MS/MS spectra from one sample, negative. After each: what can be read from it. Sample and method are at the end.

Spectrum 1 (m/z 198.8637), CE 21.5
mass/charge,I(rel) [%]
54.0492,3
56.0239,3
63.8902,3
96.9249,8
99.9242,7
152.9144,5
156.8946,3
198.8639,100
Likely inorganic or metal-containing ion. Confidence 0.80. Retention 7.2 min.

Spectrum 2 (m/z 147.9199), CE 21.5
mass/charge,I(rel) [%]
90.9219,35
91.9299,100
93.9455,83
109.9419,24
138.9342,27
Likely inorganic or metal-containing ion. Confidence 0.65. Retention 7.3 min.

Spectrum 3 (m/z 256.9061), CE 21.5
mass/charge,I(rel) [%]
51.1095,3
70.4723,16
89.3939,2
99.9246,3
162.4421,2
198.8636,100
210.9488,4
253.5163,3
Likely inorganic or metal-containing ion. A better scan would help confirm this. Confidence 0.78. Retention 7.3 min.

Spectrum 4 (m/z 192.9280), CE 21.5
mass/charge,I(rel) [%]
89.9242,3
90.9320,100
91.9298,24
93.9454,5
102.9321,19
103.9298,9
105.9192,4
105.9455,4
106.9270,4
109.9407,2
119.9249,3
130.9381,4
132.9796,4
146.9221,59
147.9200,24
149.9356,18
Likely inorganic or metal-containing ion. Confidence 0.80. Retention 7.3 min.

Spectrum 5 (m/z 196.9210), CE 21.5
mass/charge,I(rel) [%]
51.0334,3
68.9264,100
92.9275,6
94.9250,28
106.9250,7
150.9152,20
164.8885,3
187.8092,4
Likely inorganic or metal-containing ion. Confidence 0.80. Retention 7.3 min.

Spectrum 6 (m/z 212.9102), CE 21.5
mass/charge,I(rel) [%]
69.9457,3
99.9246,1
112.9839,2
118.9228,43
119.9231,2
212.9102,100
Likely inorganic or metal-containing ion. Confidence 0.80. Retention 7.3 min.

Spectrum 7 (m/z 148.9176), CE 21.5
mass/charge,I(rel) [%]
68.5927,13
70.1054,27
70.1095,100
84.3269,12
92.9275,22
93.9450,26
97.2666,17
Likely inorganic or metal-containing ion. A better scan would help confirm this. Confidence 0.78. Retention 7.3 min.

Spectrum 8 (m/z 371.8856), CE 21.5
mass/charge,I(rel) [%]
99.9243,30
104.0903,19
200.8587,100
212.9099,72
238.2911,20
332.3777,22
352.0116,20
Likely inorganic or metal-containing ion. A better scan would help confirm this. Confidence 0.78. Retention 7.3 min.

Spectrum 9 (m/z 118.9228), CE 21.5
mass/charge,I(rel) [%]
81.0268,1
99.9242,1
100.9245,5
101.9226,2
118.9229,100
Likely inorganic or metal-containing ion. Confidence 0.80. Retention 7.3 min.

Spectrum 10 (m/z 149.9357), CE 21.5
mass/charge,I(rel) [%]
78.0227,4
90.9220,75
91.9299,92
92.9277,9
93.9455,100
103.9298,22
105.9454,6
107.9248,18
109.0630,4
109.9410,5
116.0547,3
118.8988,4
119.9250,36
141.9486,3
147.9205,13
Likely inorganic or metal-containing ion. Confidence 0.80. Retention 7.3 min.

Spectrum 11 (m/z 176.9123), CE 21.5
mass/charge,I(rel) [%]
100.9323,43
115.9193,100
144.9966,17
Likely inorganic or metal-containing ion. A better scan would help confirm this. Confidence 0.78. Retention 7.3 min.

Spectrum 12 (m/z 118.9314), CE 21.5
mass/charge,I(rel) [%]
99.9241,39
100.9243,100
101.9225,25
Likely inorganic or metal-containing ion. Confidence 0.80. The spectrum may be mixed. Retention 7.3 min.

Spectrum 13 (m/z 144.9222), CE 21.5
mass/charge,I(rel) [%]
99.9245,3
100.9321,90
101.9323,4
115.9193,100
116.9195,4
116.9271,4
Likely inorganic or metal-containing ion. Confidence 0.80. Retention 7.3 min.

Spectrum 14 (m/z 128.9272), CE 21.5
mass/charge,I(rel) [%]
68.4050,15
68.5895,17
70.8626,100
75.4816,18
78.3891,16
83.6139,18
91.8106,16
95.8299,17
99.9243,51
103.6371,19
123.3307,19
Likely inorganic or metal-containing ion. A better scan would help confirm this. Confidence 0.78. The spectrum may be mixed. Retention 7.3 min.

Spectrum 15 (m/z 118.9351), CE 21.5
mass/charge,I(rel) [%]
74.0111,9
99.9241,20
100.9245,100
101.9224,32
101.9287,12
Likely inorganic or metal-containing ion. A better scan would help confirm this. Confidence 0.78. The spectrum may be mixed. Retention 7.3 min.

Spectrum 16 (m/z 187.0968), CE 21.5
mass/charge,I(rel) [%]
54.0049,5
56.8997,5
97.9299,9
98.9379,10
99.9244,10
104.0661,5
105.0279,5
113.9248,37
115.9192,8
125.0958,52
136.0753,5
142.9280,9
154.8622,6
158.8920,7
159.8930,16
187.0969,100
Likely inorganic or metal-containing ion. A better scan would help confirm this. Confidence 0.78. Retention 7.3 min.

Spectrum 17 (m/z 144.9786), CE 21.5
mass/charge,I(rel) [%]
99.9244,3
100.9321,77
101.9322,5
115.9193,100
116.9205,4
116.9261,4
Likely inorganic or metal-containing ion. Confidence 0.80. The spectrum may be mixed. Retention 7.3 min.

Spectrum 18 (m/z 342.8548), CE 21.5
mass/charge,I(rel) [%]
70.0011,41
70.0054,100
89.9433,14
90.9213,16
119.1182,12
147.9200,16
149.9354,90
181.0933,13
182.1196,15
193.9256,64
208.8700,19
Likely inorganic or metal-containing ion. Confidence 0.80. Retention 7.3 min.

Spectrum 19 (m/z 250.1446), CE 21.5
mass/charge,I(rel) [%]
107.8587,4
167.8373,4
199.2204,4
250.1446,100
Likely inorganic or metal-containing ion. A better scan would help confirm this. Confidence 0.78. Retention 7.4 min.

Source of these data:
Source: Solanum lycopersicum
Acquired on: Thermo Q Exactive Plus Orbitrap
Preparation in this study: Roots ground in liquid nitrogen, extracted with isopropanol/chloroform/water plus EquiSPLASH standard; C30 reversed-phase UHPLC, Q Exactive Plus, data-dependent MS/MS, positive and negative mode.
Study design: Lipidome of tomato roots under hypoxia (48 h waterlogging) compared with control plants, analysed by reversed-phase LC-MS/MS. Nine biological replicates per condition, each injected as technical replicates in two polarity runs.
Method: C30 reversed phase, negative mode
Extract: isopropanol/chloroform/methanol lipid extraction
Material: roots
Strain: Moneymaker
Treatment: control (no waterlogging)
Title: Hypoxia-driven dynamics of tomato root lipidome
